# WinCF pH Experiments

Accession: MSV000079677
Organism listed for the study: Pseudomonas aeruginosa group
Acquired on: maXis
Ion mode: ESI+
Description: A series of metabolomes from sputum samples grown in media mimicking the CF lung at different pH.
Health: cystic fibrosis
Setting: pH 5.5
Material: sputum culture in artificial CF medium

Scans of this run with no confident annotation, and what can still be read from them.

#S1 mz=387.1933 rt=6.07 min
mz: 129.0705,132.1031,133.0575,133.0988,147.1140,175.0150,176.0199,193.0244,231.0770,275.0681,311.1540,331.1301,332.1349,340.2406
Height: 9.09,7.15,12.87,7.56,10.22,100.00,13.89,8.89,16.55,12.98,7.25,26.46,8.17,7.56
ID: Tentative composition C21H27N2O5+. This scan alone may not settle the call.

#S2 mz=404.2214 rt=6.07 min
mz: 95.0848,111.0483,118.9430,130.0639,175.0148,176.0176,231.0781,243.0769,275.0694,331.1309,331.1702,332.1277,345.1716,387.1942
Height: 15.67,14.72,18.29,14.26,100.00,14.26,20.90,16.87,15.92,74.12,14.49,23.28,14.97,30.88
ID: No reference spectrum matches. No confident formula. Precursor loses NH3 to 387.1942. Small ions: 95.0848 C7H11+.

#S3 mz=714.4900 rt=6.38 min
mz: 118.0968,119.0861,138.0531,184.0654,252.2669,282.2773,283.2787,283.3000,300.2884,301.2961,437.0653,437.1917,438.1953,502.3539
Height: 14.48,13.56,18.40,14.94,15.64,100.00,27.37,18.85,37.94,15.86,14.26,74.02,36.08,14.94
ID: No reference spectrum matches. No confident formula. Small ions: 119.0861 C9H11+, 118.0968 C4H12N3O+.

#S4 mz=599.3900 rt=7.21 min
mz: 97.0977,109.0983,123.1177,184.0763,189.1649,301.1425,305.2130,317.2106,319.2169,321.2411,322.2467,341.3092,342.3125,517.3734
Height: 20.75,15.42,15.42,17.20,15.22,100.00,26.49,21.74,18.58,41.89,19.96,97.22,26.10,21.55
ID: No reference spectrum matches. No confident formula. Small ions: 123.1177 C9H15+.

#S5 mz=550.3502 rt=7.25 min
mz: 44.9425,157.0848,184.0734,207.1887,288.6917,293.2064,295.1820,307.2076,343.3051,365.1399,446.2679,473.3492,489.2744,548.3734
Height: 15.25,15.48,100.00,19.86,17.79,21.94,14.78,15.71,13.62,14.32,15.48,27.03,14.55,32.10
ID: Tentative composition C27H53NO8P+.

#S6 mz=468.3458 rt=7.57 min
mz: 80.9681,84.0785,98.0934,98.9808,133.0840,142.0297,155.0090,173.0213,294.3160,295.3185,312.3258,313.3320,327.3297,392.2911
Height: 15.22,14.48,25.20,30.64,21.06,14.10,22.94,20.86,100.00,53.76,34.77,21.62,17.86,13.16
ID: Tentatively the lipid LPE O-18:0 (C23H50NO6P, [M+H]+).

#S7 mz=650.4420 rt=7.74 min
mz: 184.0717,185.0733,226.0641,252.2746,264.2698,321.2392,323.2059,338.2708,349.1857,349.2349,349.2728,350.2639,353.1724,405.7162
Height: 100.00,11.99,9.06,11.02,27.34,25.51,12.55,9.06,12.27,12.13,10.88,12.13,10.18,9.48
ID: Tentatively the lipid PC 25:1;O (C33H64NO9P, [M+H]+). This scan alone may not settle the call. Confidence 0.68.
Peak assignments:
264.2698 C18H34N+
338.2708 C20H36NO3+
349.2349 C21H33O4+
349.2728 C22H37O3+

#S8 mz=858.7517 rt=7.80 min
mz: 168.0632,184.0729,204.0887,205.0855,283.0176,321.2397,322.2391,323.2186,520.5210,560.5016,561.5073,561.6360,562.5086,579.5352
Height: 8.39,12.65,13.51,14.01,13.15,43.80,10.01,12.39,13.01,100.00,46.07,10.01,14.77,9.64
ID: Tentative composition C54H100NO6+. Confidence 0.66.
Peak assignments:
205.0855 C12H13O3+
322.2391 C19H32NO3+
560.5016 C36H66NO3+
561.6360 C40H81+
579.5352 C37H71O4+
